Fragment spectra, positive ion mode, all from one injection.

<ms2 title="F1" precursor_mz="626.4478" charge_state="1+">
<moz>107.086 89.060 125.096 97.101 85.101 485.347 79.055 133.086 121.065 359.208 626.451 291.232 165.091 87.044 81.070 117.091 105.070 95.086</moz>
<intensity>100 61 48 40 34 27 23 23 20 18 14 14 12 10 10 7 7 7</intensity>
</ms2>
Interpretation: Fragments with one fitting formula: 133.086 C6H13O3+, 125.096 C8H13O+, 121.065 C8H9O+, 117.091 C6H13O2+, 107.086 C8H11+, 105.070 C8H9+, 97.101 C7H13+, 95.086 C7H11+, 89.060 C4H9O2+, 87.044 C4H7O2+, 85.101 C6H13+, 81.070 C6H9+, 79.055 C6H7+. tR 473 s.

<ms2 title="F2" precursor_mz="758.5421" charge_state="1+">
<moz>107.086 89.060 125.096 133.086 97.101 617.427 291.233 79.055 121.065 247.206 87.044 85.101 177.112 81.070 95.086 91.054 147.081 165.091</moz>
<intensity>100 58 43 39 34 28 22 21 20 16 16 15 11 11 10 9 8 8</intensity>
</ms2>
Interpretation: Candidate ion formulas, none certain: C41H76NO11+ (100% of fragment height). If C41H76NO11+: main product ions: 617.427 C33H61O10+, 291.233 C19H31O2+, 247.206 C17H27O+, 165.091 C10H13O2+, 147.081 C10H11O+, 125.096 C8H13O+, 121.065 C8H9O+, 107.086 C8H11+, 97.101 C7H13+, 95.086 C7H11+, 91.054 C7H7+, 87.044 C4H7O2+, 85.101 C6H13+, 81.070 C6H9+, 79.055 C6H7+. tR 464 s.

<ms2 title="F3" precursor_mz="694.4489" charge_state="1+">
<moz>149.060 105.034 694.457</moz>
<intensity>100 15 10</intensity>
<annotation>"C9H9O2+" "C7H5O+" "C36H65NNaO10+ precursor"</annotation>
</ms2>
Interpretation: Ion formula probably C36H65NNaO10+. This ion alone may not settle the call. Estimated probability 0.51. tR 453 s.

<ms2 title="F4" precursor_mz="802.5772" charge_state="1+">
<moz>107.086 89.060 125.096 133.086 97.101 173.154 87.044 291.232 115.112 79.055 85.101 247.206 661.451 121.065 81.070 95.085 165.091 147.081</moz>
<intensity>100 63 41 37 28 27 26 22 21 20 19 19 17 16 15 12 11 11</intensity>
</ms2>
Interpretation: Fragments with one fitting formula: 173.154 C10H21O2+, 133.086 C6H13O3+, 125.096 C8H13O+, 115.112 C7H15O+, 107.086 C8H11+, 97.101 C7H13+, 95.085 C7H11+, 89.060 C4H9O2+, 87.044 C4H7O2+, 85.101 C6H13+, 81.070 C6H9+, 79.055 C6H7+. tR 461 s.

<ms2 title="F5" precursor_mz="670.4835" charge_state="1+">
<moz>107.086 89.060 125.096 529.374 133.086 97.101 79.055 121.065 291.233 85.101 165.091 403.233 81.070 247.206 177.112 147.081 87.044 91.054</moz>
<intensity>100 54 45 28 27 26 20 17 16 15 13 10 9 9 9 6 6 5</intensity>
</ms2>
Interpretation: Fragments with one fitting formula: 133.086 C6H13O3+, 125.096 C8H13O+, 121.065 C8H9O+, 107.086 C8H11+, 97.101 C7H13+, 91.054 C7H7+, 89.060 C4H9O2+, 87.044 C4H7O2+, 85.101 C6H13+, 81.070 C6H9+, 79.055 C6H7+. tR 470 s.

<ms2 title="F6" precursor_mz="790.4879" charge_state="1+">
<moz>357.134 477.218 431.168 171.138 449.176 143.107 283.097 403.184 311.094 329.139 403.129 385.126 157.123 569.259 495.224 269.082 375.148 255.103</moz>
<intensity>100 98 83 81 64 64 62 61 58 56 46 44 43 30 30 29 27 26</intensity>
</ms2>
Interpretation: Fragments with one fitting formula: 171.138 C10H19O2+, 157.123 C9H17O2+, 143.107 C8H15O2+. tR 470 s.

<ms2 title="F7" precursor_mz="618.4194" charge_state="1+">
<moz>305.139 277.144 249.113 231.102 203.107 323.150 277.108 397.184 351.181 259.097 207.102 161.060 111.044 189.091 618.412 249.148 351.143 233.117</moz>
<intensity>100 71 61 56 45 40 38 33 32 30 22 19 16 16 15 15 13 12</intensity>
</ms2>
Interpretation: Fragments with one fitting formula: 111.044 C6H7O2+. Candidate ion formulas, none certain: C32H60NO10+ (86% of fragment height). tR 469 s.

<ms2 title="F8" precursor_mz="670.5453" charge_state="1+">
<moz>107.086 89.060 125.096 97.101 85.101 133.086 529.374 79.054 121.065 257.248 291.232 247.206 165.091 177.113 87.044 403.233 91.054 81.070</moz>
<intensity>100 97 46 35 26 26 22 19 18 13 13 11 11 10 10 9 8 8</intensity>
<annotation>"C8H11+" "" "C8H13O+" "C7H13+" "C6H13+" "" "" "C6H7+" "C8H9O+" "C16H33O2+" "C19H31O2+" "C17H27O+" "C10H13O2+" "" "C4H7O2+" "" "C7H7+" "C6H9+"</annotation>
</ms2>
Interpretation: Ion C35H76NO10+, likely [M+NH4]+ of C35H72O10; structure open. This scan alone may not settle the call. Estimated probability 0.80. tR 467 s.

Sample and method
Species named by the depositors: Homo sapiens
MS platform: Q Exactive
Sample: extract: ethanol; setting: house; material: surface swab
Data set: Homechem LCMS data
Repository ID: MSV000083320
